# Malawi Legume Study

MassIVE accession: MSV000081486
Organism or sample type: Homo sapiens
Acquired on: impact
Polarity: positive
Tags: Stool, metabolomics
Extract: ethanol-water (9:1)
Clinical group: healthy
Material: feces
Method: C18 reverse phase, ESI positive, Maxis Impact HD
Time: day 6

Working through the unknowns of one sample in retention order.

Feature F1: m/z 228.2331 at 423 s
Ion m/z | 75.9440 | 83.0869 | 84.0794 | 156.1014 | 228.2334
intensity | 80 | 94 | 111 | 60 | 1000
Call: Best ion formula, uncertain: C14H30NO+. A better scan would help confirm this.

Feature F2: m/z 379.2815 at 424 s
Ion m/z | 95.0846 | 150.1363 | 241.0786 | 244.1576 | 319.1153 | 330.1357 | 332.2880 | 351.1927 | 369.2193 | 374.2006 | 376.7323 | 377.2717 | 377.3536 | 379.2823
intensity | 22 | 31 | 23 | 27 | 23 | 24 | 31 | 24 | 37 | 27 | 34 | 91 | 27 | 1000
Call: The ion is C21H40NaO4+. This ion alone may not settle the call.

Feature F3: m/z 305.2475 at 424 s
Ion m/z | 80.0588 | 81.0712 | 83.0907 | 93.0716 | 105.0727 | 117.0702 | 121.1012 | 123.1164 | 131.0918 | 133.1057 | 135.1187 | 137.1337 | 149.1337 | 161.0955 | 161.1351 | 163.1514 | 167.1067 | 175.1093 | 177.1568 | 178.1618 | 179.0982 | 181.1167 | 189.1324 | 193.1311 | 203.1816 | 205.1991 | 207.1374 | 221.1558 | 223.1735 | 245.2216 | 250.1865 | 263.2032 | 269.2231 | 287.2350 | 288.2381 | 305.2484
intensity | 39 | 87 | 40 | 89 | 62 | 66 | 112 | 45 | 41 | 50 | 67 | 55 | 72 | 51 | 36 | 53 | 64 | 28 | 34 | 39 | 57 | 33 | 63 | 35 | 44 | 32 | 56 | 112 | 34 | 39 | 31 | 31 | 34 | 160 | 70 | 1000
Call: The ion is C20H33O2+.

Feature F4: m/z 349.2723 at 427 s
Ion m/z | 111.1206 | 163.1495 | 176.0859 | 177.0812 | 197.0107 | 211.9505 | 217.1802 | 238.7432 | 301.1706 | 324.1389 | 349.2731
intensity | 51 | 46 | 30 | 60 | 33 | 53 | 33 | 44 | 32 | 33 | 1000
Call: Best ion formula, uncertain: C22H37O3+. A better scan would help confirm this.

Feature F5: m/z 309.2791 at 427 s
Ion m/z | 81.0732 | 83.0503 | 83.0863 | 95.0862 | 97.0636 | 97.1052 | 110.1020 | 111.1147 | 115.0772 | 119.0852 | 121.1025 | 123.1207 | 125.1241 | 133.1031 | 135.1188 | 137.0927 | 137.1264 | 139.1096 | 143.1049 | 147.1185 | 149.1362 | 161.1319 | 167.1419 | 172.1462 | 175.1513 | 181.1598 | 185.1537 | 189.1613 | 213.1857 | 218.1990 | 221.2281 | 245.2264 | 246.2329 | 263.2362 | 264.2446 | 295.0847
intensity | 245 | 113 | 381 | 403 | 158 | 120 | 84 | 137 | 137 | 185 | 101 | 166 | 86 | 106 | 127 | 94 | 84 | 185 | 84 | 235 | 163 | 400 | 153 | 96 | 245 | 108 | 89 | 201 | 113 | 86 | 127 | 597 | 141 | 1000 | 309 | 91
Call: The ion is C20H37O2+. A better scan would help confirm this.

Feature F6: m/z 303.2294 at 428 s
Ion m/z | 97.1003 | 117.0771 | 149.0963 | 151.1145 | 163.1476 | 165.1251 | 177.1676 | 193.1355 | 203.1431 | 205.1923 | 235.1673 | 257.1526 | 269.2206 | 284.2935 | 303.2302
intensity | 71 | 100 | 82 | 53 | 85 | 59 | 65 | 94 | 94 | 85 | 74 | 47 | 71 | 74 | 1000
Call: Losses from the precursor: C5H8 to 235.1673. Best ion formula, uncertain: C18H32NaO2+. A better scan would help confirm this.

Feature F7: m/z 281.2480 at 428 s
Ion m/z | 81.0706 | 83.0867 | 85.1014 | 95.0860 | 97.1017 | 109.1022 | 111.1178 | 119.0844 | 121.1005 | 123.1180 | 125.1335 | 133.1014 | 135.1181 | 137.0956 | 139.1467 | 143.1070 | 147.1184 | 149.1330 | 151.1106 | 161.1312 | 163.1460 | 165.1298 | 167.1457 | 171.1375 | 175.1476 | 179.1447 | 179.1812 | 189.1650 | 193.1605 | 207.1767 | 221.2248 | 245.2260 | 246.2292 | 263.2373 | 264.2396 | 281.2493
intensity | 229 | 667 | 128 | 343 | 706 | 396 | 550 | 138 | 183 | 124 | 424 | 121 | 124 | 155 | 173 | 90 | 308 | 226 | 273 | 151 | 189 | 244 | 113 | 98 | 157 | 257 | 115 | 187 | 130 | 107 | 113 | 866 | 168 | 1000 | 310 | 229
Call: The ion is C18H33O2+. A better scan would help confirm this.

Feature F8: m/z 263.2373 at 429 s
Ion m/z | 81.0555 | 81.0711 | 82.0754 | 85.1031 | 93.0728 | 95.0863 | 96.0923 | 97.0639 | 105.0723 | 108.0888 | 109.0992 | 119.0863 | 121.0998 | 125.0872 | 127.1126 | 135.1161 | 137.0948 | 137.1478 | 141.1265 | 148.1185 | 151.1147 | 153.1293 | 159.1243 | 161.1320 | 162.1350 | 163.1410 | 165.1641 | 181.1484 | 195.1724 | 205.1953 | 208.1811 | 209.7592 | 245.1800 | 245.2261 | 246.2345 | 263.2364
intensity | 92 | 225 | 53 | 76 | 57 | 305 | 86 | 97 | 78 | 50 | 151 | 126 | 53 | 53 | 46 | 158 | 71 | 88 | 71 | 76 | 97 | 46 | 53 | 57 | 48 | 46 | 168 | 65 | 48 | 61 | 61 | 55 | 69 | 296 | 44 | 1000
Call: Small ions: 165.1641 C12H21+, 127.1126 C8H15O+, 119.0863 C9H11+, 95.0863 C7H11+.

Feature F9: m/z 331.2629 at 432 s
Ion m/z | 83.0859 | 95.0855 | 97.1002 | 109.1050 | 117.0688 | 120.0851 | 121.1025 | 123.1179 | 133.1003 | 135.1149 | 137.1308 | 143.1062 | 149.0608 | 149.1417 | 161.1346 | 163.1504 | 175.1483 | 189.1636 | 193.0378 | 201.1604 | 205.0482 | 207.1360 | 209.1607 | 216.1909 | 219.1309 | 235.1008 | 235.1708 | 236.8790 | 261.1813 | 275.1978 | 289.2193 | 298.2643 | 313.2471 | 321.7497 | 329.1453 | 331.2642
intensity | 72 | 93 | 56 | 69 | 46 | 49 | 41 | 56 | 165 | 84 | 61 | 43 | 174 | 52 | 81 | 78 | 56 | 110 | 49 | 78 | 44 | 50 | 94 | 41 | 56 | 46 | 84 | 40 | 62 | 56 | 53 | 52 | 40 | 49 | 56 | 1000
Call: The ion is C22H35O2+.

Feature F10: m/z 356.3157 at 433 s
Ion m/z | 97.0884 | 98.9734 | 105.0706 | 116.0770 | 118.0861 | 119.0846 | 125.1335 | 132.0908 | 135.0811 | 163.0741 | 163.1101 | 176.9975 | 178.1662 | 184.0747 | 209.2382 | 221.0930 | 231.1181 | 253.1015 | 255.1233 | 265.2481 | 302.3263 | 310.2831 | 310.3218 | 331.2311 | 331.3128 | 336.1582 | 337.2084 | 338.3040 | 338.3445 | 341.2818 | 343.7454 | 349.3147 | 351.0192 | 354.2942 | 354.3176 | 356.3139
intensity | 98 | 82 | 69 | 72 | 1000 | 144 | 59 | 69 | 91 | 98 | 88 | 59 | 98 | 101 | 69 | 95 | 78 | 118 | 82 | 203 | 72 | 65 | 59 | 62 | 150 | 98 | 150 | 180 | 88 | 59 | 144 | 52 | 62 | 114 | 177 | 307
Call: Fragments: 135.0811 C9H11O+, 118.0861 C5H12NO2+, 105.0706 C8H9+. The ion is C21H42NO3+.

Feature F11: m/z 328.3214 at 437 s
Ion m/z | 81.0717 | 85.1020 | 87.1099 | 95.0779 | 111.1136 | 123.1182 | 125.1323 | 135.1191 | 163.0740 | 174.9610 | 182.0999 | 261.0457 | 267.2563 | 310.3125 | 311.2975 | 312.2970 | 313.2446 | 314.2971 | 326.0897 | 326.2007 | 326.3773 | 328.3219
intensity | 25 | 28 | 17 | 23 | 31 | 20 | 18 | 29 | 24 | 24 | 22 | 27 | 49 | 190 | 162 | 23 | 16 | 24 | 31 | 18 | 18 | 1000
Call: Losses from the precursor: H2O to 310.3125. Assigned ions: 310.3125 C20H40NO+, 85.1020 C6H13+. Tentatively NAE 18:0, CCCCCCCCCCCCCCCCCC(=O)NCCO or a related isomer (C20H41NO2, [M+H]+).

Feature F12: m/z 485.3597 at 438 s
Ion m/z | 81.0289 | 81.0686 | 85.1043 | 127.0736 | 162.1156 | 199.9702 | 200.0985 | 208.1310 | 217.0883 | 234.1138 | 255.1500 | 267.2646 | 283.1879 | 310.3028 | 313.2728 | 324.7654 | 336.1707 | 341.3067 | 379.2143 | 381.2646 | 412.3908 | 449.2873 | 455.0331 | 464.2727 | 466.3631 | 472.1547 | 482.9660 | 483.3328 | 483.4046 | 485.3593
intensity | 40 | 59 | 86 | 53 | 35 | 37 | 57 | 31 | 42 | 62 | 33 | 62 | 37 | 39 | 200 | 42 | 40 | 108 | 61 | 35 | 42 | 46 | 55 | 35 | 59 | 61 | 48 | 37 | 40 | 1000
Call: Best ion formula, uncertain: C29H50NaO4+. This ion alone may not settle the call.

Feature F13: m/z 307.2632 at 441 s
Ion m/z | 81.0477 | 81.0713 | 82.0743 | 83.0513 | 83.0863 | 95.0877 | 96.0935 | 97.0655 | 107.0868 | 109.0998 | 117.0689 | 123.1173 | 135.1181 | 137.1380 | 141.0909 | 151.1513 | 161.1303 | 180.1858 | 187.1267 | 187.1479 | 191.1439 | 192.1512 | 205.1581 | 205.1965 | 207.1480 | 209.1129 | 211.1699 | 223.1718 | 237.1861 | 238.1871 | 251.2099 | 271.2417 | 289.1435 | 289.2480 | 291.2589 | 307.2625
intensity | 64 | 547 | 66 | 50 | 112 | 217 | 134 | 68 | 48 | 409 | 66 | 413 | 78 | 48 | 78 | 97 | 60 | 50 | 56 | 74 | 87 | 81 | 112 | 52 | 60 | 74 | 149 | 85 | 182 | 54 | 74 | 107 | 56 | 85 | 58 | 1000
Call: Small ions: 123.1173 C9H15+, 97.0655 C6H9O+, 83.0863 C6H11+.

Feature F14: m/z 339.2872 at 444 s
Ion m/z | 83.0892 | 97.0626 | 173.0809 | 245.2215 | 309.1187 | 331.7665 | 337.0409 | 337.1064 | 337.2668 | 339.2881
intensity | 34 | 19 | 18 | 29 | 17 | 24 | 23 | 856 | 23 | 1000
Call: The ion is C19H40NaO3+. This ion alone may not settle the call.

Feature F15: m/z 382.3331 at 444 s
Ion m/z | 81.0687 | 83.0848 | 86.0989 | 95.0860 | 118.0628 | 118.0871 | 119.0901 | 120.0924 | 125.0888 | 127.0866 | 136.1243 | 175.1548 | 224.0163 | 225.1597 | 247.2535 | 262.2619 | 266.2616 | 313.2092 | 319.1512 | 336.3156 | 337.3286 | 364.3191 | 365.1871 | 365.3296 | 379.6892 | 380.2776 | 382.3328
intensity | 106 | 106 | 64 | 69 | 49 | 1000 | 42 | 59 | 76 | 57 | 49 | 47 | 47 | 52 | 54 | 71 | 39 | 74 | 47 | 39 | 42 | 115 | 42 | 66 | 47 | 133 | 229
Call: A weak lead: FA 18:1 amide of valine, C23H43NO3, [M+H]+. A better scan would help confirm this.

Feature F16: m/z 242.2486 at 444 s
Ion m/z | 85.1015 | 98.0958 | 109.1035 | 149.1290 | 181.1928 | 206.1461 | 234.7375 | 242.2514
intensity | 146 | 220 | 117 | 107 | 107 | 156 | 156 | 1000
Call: Best ion formula, uncertain: C15H32NO+. A better scan would help confirm this.
